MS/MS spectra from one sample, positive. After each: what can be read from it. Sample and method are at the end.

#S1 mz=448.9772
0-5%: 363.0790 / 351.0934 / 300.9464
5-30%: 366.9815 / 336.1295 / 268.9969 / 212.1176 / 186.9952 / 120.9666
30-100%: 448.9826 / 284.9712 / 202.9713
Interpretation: Reads as inorganic or metal-containing ion. RT = 25 s

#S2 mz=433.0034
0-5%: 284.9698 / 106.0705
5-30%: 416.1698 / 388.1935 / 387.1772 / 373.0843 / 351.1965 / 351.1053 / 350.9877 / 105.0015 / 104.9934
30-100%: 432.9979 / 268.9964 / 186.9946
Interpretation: Reads as salt cluster ion (C10H15O10Na6+). A better scan would help confirm this. RT = 25 s

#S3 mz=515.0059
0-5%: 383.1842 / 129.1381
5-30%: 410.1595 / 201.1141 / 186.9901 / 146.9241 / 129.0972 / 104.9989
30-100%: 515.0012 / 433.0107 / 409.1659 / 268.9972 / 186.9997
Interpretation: Reads as salt cluster ion (C12H18O12Na7+). A better scan would help confirm this. RT = 25 s

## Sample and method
Organism or sample type: Mus musculus
Material: sciatic nerve
Health: diabetic
Genotype: db/db
Enos background: +/+
Project: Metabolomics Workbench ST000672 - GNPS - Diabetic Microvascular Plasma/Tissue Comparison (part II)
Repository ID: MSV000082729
